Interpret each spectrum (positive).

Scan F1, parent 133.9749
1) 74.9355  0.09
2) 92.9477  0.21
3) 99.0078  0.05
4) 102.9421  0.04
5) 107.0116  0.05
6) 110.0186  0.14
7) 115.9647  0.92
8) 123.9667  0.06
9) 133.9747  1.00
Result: Likely inorganic or metal-containing ion. (p = 0.80). It comes off at 10.3 min.

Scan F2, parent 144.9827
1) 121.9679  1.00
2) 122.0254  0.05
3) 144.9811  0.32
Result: Best ion formula, uncertain: C5H2N2NaS+. Some main peaks are unassigned, so the spectrum may be mixed. It comes off at 10.2 min.

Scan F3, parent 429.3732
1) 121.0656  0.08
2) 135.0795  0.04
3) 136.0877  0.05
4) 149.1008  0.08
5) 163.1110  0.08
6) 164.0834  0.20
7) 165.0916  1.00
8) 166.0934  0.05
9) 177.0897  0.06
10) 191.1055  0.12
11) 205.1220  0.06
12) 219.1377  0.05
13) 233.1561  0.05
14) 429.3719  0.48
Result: Composition C29H49O2+; not identified further. A better scan would help confirm this. (p = 0.97). It comes off at 9.0 min.
Annotated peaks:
- 429.3719 C29H49O2+ precursor
- 219.1377 C14H19O2+
- 205.1220 C13H17O2+
- 165.0916 C10H13O2+
- 164.0834 C10H12O2+•
- 121.0656 C8H9O+

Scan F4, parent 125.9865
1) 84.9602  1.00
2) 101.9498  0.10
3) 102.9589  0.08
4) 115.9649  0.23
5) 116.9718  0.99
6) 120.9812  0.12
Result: Likely inorganic or metal-containing ion. (p = 0.80). It comes off at 10.3 min.

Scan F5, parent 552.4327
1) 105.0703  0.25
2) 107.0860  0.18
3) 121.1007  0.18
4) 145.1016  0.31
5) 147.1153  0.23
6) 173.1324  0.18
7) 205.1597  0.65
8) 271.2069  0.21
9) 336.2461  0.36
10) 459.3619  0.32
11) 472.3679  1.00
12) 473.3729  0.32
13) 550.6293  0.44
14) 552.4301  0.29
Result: Small ions: 173.1324 C13H17+, 145.1016 C11H13+, 107.0860 C8H11+, 105.0703 C8H9+. No confident formula. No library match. It comes off at 10.0 min.

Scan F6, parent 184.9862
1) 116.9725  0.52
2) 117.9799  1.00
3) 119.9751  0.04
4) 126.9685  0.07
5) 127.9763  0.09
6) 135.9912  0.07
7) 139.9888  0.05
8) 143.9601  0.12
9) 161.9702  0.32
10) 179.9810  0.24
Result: Likely inorganic or metal-containing ion. (p = 0.80). It comes off at 10.3 min.

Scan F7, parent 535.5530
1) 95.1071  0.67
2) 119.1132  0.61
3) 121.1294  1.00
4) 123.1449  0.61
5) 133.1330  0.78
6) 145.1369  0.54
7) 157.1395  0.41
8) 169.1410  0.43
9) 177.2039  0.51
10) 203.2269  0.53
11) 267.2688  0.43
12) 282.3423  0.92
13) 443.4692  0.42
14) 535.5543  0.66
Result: Small ions: 133.1330 C6H17N2O+. No confident formula. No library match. It comes off at 9.3 min.

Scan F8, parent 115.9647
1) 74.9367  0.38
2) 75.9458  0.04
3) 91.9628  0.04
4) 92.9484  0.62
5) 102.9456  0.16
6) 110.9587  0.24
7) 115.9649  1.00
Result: Likely inorganic or metal-containing ion. (p = 0.80). It comes off at 10.3 min.

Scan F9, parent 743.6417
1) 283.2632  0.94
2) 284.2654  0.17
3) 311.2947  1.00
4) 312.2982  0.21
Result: Best ion formula, uncertain: C44H87O8+. (p = 0.68). It comes off at 9.1 min.
Chance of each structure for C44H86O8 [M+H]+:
- CCCCCCCCCCCCCCCCCC(=O)OCCOCCOCCOCCOCCOC(=O)CCCCCCCCCCCCCCC: 45%
- something else: 55%
Annotated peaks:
- 311.2947 C20H39O2+
- 283.2632 C18H35O2+

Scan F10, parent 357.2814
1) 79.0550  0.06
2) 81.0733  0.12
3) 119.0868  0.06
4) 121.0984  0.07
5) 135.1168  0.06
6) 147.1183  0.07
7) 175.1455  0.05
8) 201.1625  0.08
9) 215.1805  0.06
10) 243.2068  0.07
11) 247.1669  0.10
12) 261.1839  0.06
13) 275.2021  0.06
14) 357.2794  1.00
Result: Best ion formula, uncertain: C24H37O2+. It comes off at 10.0 min.

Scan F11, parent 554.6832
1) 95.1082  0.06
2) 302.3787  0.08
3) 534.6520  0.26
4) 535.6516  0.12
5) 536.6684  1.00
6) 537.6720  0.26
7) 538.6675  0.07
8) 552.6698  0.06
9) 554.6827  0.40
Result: Likely inorganic or metal-containing ion. (p = 0.80). It comes off at 9.3 min.

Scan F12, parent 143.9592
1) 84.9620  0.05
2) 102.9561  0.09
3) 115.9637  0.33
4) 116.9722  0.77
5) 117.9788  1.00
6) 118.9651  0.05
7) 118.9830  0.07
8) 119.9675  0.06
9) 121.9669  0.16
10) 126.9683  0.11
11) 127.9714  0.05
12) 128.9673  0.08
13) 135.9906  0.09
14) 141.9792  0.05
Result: Likely inorganic or metal-containing ion. (p = 0.80). It comes off at 10.3 min.

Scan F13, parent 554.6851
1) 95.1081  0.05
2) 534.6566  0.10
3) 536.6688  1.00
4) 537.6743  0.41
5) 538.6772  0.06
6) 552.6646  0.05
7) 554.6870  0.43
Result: Likely inorganic or metal-containing ion. (p = 0.80). It comes off at 9.3 min.

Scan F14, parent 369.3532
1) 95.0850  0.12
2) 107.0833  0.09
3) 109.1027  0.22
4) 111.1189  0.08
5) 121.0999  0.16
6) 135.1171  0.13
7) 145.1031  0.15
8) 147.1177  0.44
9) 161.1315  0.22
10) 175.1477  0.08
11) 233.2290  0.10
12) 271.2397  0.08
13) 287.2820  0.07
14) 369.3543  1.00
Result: Composition C27H45+; not identified further. It comes off at 9.1 min.

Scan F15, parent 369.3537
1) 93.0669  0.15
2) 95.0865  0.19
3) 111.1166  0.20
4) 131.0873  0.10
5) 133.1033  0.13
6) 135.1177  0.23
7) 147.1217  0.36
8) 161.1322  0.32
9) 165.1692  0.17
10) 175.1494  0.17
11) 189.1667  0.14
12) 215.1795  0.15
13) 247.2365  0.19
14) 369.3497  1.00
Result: Small ions: 161.1322 C12H17+, 135.1177 C10H15+, 111.1166 C8H15+, 95.0865 C7H11+. No confident formula. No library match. It comes off at 9.1 min.

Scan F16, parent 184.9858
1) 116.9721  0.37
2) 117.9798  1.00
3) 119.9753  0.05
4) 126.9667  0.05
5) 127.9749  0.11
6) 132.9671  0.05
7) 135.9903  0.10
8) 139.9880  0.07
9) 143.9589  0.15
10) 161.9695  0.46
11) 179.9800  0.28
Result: Likely inorganic or metal-containing ion. (p = 0.80). It comes off at 10.3 min.

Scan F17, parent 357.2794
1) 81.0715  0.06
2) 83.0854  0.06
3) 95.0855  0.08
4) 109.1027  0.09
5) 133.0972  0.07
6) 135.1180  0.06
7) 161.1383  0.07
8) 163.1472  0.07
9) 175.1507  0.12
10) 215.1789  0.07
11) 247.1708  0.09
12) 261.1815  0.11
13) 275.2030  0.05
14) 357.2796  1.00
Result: Composition C24H37O2+; not identified further. It comes off at 10.1 min.

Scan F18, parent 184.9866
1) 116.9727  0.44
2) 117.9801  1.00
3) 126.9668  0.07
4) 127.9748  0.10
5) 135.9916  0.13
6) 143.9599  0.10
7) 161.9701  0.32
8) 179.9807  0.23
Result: Likely inorganic or metal-containing ion. (p = 0.80). It comes off at 10.3 min.

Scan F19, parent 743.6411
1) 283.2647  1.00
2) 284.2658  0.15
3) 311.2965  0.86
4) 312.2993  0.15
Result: Best ion formula, uncertain: C44H87O8+. (p = 0.68). It comes off at 9.1 min.
Chance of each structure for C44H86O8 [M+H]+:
- CCCCCCCCCCCCCCCCCC(=O)OCCOCCOCCOCCOCCOC(=O)CCCCCCCCCCCCCCC: 45%
- something else: 55%
Annotated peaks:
- 311.2965 C20H39O2+
- 283.2647 C18H35O2+

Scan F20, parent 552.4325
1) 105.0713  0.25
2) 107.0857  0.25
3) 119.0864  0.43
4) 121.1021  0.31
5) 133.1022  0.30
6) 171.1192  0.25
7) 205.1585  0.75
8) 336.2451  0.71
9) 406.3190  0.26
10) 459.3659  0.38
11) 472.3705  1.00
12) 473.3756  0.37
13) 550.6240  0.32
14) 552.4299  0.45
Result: Small ions: 133.1022 C10H13+, 121.1021 C9H13+, 119.0864 C9H11+, 107.0857 C8H11+. No confident formula. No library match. It comes off at 10.0 min.

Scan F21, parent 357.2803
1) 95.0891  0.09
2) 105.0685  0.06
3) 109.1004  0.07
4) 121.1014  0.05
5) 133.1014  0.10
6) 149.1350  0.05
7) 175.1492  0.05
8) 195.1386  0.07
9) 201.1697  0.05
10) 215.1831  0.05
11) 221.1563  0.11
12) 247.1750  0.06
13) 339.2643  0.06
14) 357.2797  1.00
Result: Composition C24H37O2+; not identified further. It comes off at 10.0 min.

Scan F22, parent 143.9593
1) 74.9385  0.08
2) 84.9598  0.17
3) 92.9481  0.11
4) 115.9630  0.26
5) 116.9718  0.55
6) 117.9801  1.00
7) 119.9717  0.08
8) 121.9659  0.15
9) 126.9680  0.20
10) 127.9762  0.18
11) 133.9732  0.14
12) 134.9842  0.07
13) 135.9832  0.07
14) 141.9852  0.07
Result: Likely inorganic or metal-containing ion. (p = 0.80). It comes off at 10.3 min.

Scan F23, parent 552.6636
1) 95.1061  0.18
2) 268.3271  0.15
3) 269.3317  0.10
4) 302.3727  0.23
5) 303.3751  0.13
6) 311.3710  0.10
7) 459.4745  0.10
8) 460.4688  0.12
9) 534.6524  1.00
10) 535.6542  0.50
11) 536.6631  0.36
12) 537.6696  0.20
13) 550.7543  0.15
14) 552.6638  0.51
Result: Mass differences fit H2O to 534.6524. No confident formula. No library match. It comes off at 9.3 min.

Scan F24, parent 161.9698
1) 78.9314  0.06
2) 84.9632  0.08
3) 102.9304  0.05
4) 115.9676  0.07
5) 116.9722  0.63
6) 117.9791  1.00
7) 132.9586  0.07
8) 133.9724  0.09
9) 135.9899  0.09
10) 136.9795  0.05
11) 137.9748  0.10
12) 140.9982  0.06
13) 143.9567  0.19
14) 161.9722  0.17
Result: Likely inorganic or metal-containing ion. (p = 0.80). It comes off at 10.3 min.

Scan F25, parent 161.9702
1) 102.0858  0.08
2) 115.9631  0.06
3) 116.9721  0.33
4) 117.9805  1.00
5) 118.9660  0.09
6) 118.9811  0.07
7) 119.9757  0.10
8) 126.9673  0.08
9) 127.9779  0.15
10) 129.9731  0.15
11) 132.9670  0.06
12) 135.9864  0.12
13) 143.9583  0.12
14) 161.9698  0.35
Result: Likely inorganic or metal-containing ion. (p = 0.80). It comes off at 10.3 min.

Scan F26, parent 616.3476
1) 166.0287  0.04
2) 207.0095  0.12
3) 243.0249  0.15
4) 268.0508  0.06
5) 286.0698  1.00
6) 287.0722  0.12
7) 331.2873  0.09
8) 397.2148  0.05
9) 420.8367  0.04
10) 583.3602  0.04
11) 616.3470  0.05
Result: Likely formula C27H54NO12P ([M+H]+, ion C27H55NO12P+). A better scan would help confirm this. (p = 0.74). It comes off at 10.2 min.
Annotated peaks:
- 616.3470 C27H55NO12P+ precursor
- 286.0698 C8H17NO8P+

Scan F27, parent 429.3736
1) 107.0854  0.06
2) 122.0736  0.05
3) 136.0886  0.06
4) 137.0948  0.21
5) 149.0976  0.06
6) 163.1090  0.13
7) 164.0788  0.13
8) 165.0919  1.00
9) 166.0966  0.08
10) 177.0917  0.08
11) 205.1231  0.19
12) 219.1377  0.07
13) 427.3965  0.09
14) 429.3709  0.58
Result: Formula candidates: C29H49O2+ 0.72. Under C29H49O2+: fragment formulas: 219.1377 C14H19O2+, 205.1231 C13H17O2+, 177.0917 C11H13O2+, 165.0919 C10H13O2+, 149.0976 C10H13O+, 107.0854 C8H11+. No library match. It comes off at 9.0 min.

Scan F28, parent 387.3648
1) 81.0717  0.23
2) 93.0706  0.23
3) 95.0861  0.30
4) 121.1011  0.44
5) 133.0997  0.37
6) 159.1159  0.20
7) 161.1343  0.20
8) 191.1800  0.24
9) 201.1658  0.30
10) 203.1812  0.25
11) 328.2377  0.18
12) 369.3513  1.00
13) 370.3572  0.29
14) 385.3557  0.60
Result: Best ion formula, uncertain: C27H47O+. It comes off at 9.0 min.

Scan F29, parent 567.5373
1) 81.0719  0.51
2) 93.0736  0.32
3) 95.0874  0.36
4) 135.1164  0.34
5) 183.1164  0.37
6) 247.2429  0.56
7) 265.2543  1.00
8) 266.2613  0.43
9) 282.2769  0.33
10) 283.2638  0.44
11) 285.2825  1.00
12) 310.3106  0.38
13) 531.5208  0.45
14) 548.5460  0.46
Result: Best ion formula, uncertain: C36H71O4+. Some main peaks are unassigned, so the spectrum may be mixed. It comes off at 9.1 min.

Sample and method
Organism: Homo sapiens
Instrument: maXis
Extract: 90% ethanol
Material: feces (swab extract)
Project: AMG 500 09202016
